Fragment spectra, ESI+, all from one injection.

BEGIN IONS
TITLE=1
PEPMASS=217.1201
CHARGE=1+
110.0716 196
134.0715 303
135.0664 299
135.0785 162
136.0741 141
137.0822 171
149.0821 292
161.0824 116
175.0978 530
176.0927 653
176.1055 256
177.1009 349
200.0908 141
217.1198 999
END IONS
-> Best ion formula, uncertain: C10H13N6+. Observed at 7.9 min.
Fragment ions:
- 217.1198: precursor
- 177.1009: C8H11N5+•
- 176.1055: C9H12N4+•
- 176.0927: C8H10N5+
- 175.0978: C9H11N4+
- 161.0824: C8H9N4+
- 149.0821: C7H9N4+
- 137.0822: C6H9N4+
- 136.0741: C6H8N4+•
- 135.0785: C7H9N3+•
- 135.0664: C6H7N4+
- 134.0715: C7H8N3+
- 110.0716: C5H8N3+

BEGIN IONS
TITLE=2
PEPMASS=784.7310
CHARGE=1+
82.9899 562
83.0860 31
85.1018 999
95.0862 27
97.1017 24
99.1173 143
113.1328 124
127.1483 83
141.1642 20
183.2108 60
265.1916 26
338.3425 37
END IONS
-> By mass alone: 127.1483 C9H19+, 113.1328 C8H17+, 99.1173 C7H15+, 85.1018 C6H13+. No confident formula. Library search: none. Observed at 7.9 min.

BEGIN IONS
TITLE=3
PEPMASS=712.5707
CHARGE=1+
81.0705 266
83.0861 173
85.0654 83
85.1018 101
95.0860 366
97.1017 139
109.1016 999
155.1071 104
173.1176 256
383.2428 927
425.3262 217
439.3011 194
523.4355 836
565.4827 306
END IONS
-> Best ion formula, uncertain: C41H78NO8+. Observed at 7.9 min.
Fragment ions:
- 565.4827: C35H65O5+
- 523.4355: C32H59O5+
- 425.3262: C25H45O5+
- 383.2428: C21H35O6+
- 173.1176: C9H17O3+
- 155.1071: C9H15O2+
- 109.1016: C8H13+
- 97.1017: C7H13+
- 95.0860: C7H11+
- 85.1018: C6H13+
- 85.0654: C5H9O+
- 83.0861: C6H11+
- 81.0705: C6H9+

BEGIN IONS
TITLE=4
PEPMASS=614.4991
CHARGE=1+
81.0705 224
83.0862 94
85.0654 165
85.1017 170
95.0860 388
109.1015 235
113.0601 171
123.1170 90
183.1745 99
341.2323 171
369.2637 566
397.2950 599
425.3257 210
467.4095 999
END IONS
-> Best ion formula, uncertain: C35H68NO7+. Observed at 7.9 min.
Fragment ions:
- 467.4095: C29H55O4+
- 425.3257: C25H45O5+
- 397.2950: C23H41O5+
- 369.2637: C21H37O5+
- 341.2323: C19H33O5+
- 183.1745: C12H23O+
- 123.1170: C9H15+
- 113.0601: C6H9O2+
- 109.1015: C8H13+
- 95.0860: C7H11+
- 85.1017: C6H13+
- 85.0654: C5H9O+
- 83.0862: C6H11+
- 81.0705: C6H9+

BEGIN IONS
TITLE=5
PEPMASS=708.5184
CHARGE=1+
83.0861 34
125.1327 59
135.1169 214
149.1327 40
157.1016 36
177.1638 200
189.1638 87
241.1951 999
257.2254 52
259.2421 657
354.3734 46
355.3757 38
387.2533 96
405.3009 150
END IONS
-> Ranked ion formulas (unconfirmed): C37H75NO9P+ 0.77; C44H70NO6+ 0.12. If right, neutral C37H74NO9P, [M+H]+. Assuming C37H75NO9P+: fragments: 354.3734 C23H48NO+, 259.2421 C19H31+, 241.1951 C18H25+, 189.1638 C14H21+, 177.1638 C13H21+, 149.1327 C11H17+, 135.1169 C10H15+, 125.1327 C9H17+. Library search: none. Observed at 7.9 min.

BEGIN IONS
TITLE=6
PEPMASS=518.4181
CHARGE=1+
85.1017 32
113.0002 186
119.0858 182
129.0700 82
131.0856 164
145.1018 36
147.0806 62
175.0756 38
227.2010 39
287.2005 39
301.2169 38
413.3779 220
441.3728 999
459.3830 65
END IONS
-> Best ion formula, uncertain: C32H56NO4+. This spectrum alone may not be enough to confirm it. Observed at 8.0 min.
Fragment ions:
- 459.3830: C30H51O3+
- 441.3728: C30H49O2+
- 413.3779: C29H49O+
- 147.0806: C10H11O+
- 131.0856: C10H11+
- 129.0700: C10H9+
- 119.0858: C9H11+

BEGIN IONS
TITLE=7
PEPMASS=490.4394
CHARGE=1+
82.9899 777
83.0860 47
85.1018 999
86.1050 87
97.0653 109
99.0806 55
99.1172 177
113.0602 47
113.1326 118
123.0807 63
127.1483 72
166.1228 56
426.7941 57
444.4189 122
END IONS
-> By mass alone: 127.1483 C9H19+, 123.0807 C8H11O+, 113.1326 C8H17+, 99.1172 C7H15+, 97.0653 C6H9O+, 85.1018 C6H13+. No confident formula. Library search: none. Observed at 8.0 min.

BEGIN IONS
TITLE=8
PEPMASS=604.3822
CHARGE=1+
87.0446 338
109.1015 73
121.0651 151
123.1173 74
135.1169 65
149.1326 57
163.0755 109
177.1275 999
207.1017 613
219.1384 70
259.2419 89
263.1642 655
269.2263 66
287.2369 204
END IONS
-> [M+NH4]+ of C34H50O8, probably Cc1cc(CCC(=O)OCCOCCOCCOC(=O)CCc2cc(C)c(O)c(C(C)(C)C)c2)cc(C(C)(C)C)c1O. Likely class: Benzene and substituted derivatives. Observed at 8.0 min.
Possible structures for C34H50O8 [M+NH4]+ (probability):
- Cc1cc(CCC(=O)OCCOCCOCCOC(=O)CCc2cc(C)c(O)c(C(C)(C)C)c2)cc(C(C)(C)C)c1O: 82%
- none of these: 18%
Fragment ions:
- 287.2369: C20H31O+
- 269.2263: C20H29+
- 263.1642: C16H23O3+ (piece *CCOC(=O)CCc1cc(C)c(O)c(C(C)(C)C)c1)
- 259.2419: C19H31+
- 219.1384: C14H19O2+ (piece *C(=O)CCc1cc(C)c(O)c(C(C)(C)C)c1)
- 207.1017: C12H15O3+
- 177.1275: C12H17O+ (piece *Cc1cc(C)c(O)c(C(C)(C)C)c1)
- 163.0755: C10H11O2+
- 149.1326: C11H17+
- 135.1169: C10H15+
- 123.1173: C9H15+
- 121.0651: C8H9O+
- 109.1015: C8H13+
- 87.0446: C4H7O2+

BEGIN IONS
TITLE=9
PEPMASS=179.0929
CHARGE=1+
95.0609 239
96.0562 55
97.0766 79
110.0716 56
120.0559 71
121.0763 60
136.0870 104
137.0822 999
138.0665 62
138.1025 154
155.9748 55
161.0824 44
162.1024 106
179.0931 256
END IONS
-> Ion C8H11N4O+, likely [M+H]+ of C8H10N4O; structure open. Observed at 8.0 min.
Fragment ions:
- 179.0931: precursor
- 161.0824: C8H9N4+
- 138.0665: C6H8N3O+
- 137.0822: C6H9N4+
- 136.0870: C7H10N3+
- 121.0763: C7H9N2+
- 120.0559: C6H6N3+
- 110.0716: C5H8N3+
- 97.0766: C5H9N2+
- 96.0562: C4H6N3+
- 95.0609: C5H7N2+

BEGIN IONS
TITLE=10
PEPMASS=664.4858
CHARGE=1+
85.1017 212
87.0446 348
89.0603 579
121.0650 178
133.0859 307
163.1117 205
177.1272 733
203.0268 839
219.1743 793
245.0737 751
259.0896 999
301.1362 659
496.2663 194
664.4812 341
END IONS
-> By mass alone: 89.0603 C4H9O2+, 87.0446 C4H7O2+, 85.1017 C6H13+. Commonly read as 89.0603 (polyethylene glycol unit), though other structures fit. No confident formula. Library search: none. Observed at 8.1 min.

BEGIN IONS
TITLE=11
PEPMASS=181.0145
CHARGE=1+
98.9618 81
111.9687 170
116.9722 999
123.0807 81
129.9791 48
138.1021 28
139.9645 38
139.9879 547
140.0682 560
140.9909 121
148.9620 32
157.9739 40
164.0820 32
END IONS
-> Reads as inorganic or metal-containing ion. Observed at 8.1 min.

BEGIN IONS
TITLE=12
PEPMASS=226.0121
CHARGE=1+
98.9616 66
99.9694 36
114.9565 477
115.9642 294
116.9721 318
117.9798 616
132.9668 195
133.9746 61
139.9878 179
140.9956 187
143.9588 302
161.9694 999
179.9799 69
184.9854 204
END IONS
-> Reads as inorganic or metal-containing ion. Observed at 8.1 min.

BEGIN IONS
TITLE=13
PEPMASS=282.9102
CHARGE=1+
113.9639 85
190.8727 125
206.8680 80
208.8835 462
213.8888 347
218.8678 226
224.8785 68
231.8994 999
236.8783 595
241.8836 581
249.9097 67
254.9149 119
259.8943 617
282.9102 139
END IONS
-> Reads as inorganic or metal-containing ion. Observed at 8.1 min.

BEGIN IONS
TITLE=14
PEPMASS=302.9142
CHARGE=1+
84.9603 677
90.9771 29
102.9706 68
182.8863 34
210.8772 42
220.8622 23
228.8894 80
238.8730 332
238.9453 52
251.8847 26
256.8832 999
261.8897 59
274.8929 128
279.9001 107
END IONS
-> Reads as inorganic or metal-containing ion. Observed at 8.1 min.

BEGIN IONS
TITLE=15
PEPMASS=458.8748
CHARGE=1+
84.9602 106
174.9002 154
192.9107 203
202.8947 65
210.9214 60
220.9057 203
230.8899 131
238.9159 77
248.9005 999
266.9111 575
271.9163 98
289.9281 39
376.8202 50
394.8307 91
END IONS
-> Reads as inorganic or metal-containing ion. Observed at 8.1 min.

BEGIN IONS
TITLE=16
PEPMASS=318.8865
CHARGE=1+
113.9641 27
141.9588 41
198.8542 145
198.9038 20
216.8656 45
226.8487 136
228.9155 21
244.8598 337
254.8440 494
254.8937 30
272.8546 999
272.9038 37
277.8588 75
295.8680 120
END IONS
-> Reads as inorganic or metal-containing ion. Observed at 8.2 min.

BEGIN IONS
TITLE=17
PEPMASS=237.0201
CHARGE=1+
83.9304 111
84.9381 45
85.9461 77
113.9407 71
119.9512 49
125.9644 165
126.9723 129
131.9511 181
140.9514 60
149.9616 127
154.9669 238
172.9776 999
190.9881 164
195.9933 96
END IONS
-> Reads as inorganic or metal-containing ion. Observed at 8.2 min.

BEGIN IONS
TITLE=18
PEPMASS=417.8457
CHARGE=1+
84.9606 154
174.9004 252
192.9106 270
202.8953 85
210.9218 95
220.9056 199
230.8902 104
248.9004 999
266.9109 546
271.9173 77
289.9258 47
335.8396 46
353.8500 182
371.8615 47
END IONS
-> Reads as inorganic or metal-containing ion. Observed at 8.2 min.

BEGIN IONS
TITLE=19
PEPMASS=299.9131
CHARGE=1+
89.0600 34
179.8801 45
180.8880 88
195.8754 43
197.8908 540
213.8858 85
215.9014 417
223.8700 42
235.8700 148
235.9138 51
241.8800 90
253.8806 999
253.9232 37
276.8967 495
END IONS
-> Reads as inorganic or metal-containing ion. Observed at 8.3 min.

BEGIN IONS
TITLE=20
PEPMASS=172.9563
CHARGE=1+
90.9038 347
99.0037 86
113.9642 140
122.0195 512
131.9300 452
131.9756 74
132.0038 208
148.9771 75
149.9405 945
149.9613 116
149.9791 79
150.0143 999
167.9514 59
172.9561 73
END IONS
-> Reads as inorganic or metal-containing ion. Observed at 8.3 min.

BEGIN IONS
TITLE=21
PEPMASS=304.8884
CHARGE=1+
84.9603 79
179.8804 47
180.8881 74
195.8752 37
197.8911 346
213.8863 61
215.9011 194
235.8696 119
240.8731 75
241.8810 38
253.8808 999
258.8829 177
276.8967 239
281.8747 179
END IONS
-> Reads as inorganic or metal-containing ion. Observed at 8.3 min.

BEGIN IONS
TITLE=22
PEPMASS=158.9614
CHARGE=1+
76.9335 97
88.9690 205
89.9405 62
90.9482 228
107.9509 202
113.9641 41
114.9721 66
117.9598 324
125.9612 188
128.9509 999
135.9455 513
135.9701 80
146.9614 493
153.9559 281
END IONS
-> Reads as inorganic or metal-containing ion. Observed at 8.3 min.

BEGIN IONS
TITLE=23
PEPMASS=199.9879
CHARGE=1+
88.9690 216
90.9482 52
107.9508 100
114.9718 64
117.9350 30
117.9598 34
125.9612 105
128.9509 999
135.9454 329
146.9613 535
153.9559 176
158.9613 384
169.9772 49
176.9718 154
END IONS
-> Reads as inorganic or metal-containing ion. Observed at 8.3 min.

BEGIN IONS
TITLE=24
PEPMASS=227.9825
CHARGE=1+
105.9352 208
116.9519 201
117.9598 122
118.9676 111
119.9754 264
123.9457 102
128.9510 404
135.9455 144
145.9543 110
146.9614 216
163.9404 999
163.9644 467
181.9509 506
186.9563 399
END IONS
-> Reads as inorganic or metal-containing ion. Observed at 8.4 min.

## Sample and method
MS platform: Q Exactive
Study design: The design appears to include several culture groups (coded 1, 2 and C) with blanks and a pooled QC.
Preparation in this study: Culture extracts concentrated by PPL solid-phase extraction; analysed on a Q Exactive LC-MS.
Run type: pooled QC
Title: Non-targeted metabolomics of diatom culture extracts
